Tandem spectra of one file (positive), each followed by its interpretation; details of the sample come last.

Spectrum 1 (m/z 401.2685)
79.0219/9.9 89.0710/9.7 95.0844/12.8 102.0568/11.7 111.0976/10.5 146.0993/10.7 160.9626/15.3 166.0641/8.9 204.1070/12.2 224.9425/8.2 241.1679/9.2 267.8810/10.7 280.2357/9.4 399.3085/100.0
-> Ion formula probably C25H37O4+. Some main peaks are unassigned, so the spectrum may be mixed. Retention 236 s.

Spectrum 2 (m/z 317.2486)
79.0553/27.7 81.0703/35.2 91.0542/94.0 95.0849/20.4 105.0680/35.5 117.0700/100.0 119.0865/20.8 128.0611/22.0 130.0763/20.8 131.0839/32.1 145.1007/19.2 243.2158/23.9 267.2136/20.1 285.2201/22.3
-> The ion is C21H33O2+. Retention 238 s.

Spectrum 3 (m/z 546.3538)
79.0544/7.6 [C6H7+] 81.0692/5.3 [C6H9+] 86.0963/55.8 [C5H12N+] 88.0391/6.3 [C3H6NO2+] 91.0533/5.2 [C7H7+] 93.0705/5.8 [C7H9+] 98.9830/17.4 [H4O4P+] 104.1068/36.0 [C5H14NO+] 124.9995/52.7 [C2H6O4P+] 184.0735/100.0 [C5H15NO4P+] 185.0768/5.4 485.2627/4.5 544.3394/9.7 546.3527/11.9 [C28H53NO7P+ precursor]
-> A weak lead: LPC 20:3, C28H52NO7P, [M+H]+. Retention 247 s.

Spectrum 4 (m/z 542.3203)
81.0701/10.6 [C6H9+] 86.0961/75.0 [C5H12N+] 88.0386/4.7 [C3H6NO2+] 95.0853/7.3 [C7H11+] 98.9835/9.4 [H4O4P+] 104.1068/45.8 [C5H14NO+] 124.9996/52.1 [C2H6O4P+] 146.9820/7.8 184.0735/100.0 [C5H15NO4P+] 481.2352/4.7 483.2485/22.9 [C25H40O7P+ (C3H9N lost)] 484.2540/9.7 485.2579/6.1 542.3224/12.4 [C28H49NO7P+ precursor]
-> Probably LPC 20:5, C28H48NO7P, as [M+H]+. Retention 248 s.

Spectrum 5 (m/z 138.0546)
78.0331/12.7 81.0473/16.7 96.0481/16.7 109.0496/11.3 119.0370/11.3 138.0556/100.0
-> Ion formula probably C7H8NO2+. Retention 285 s.

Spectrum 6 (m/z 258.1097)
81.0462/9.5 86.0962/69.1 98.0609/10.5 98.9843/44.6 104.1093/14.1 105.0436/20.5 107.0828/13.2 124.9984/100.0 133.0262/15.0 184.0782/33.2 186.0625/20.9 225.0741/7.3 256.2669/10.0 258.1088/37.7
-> Ion formula probably C8H21NO6P+. May be an in-source fragment. Retention 296 s.

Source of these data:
Species: Mus musculus
MS platform: maXis
Preparation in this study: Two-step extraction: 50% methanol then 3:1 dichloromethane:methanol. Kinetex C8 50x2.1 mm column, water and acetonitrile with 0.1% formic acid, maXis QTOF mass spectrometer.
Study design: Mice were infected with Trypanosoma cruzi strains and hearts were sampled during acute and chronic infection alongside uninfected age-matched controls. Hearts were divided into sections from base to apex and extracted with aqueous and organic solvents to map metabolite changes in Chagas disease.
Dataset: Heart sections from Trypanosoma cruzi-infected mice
